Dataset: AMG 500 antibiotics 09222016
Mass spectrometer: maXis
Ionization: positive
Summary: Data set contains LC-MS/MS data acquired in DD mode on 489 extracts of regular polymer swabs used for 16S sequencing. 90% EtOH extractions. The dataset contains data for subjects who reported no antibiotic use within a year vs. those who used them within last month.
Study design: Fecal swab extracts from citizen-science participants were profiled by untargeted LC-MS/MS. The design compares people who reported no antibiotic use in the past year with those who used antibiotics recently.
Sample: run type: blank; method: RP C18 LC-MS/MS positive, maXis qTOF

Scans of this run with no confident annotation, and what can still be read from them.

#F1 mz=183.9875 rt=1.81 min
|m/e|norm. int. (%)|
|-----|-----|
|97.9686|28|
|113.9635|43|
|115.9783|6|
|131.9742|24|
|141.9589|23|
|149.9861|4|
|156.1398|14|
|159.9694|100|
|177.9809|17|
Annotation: Likely inorganic or metal-containing ion. Confidence 0.80.

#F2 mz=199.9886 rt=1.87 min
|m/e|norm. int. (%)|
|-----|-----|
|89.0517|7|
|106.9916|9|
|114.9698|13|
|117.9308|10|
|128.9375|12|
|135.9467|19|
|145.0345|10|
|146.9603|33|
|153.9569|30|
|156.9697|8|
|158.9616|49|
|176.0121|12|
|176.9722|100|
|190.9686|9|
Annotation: Likely inorganic or metal-containing ion. Confidence 0.80.

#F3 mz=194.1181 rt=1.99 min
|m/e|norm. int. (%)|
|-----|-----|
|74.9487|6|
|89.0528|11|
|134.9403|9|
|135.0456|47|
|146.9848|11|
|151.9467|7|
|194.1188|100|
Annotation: Composition C11H16NO2+; not identified further. This scan alone may not settle the call.

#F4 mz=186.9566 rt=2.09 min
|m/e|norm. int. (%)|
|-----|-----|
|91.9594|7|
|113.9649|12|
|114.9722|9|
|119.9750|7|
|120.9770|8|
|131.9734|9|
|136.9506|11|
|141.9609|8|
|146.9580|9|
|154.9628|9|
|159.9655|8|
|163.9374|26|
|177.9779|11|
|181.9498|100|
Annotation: Likely inorganic or metal-containing ion. Confidence 0.80.

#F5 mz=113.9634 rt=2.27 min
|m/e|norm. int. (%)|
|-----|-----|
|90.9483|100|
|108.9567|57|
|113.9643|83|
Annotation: Likely iron adduct ion: FeC2H4NO+. This scan alone may not settle the call. Confidence 0.89.

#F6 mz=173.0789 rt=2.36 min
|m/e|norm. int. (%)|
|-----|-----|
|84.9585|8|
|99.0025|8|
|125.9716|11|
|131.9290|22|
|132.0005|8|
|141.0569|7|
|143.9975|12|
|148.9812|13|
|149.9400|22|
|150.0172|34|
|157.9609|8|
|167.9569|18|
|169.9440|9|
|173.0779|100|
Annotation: Best ion formula, uncertain: C6H14NaO4+. Another ion of the same compound would help confirm this. Much of the strong signal is not assigned to this ion.

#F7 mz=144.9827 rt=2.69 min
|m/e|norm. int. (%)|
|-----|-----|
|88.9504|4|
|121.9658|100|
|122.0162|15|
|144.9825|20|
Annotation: Best ion formula, uncertain: C5H2N2NaS+. Much of the strong signal is not assigned to this ion.

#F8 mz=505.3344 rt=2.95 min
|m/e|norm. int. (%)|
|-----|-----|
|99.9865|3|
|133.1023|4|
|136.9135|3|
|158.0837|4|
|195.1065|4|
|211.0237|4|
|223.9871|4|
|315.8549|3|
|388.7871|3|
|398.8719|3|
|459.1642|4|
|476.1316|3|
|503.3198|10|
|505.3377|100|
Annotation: Best ion formula, uncertain: C24H50NaO9+. Another ion of the same compound would help confirm this.

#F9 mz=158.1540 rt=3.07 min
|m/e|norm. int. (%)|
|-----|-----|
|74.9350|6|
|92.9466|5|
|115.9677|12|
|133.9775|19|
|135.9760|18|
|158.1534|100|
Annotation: Best ion formula, uncertain: C9H20NO+.

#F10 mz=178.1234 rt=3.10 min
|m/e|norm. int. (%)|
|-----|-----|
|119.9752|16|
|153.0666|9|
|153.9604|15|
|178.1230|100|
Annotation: Best ion formula, uncertain: C11H16NO+. This scan alone may not settle the call.

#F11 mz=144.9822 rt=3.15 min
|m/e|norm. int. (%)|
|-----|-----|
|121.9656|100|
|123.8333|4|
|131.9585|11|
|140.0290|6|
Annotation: Best ion formula, uncertain: C2H7ClO3P+. Much of the strong signal is not assigned to this ion.

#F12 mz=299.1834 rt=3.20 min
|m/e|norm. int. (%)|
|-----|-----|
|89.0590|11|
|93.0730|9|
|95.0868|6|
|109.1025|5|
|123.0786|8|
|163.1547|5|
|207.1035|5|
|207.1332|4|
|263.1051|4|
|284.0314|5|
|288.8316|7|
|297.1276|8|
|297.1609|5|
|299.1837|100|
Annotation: Best ion formula, uncertain: C16H27O5+. This scan alone may not settle the call.

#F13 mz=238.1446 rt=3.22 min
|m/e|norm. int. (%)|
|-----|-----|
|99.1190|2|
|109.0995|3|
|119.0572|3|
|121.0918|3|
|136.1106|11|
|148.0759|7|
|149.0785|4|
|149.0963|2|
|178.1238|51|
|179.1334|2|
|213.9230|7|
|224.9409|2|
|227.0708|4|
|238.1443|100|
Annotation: Composition C13H20NO3+; not identified further. This scan alone may not settle the call.

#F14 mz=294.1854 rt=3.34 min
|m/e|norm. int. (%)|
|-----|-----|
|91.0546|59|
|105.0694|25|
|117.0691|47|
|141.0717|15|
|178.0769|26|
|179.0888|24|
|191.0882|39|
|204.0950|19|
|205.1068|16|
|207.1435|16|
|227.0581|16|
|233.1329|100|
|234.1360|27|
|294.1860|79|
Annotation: Composition C20H24NO+; not identified further.

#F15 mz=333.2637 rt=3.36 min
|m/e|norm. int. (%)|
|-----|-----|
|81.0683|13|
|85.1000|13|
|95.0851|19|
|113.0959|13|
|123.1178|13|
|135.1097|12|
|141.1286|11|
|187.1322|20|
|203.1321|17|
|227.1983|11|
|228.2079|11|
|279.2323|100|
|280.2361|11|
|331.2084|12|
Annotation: Likely formula C18H36O5 ([M+H]+, ion C18H37O5+). Confidence 0.70.
Peaks:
95.0851 C7H11+
113.0959 C7H13O+
123.1178 C9H15+
187.1322 C10H19O3+
279.2323 C18H31O2+
Structure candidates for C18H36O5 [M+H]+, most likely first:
Isophloionolic acid, O=C(O)CCCCCCCC(O)C(O)CCCCCCCCO (0.14)
9,10,13-trihydroxystearic acid, CCCCCC(O)CCC(O)C(O)CCCCCCCC(=O)O (0.07)
9,10,12-trihydroxyoctadecanoic acid, CCCCCCC(O)CC(O)C(O)CCCCCCCC(=O)O (0.05)
11,12,13-trihydroxyoctadecanoic acid, CCCCCC(O)C(O)C(O)CCCCCCCCCC(=O)O (0.05)
9,10,14-trihydroxyoctadecanoic acid, CCCCC(O)CCCC(O)C(O)CCCCCCCC(=O)O (0.04)
other (0.65)
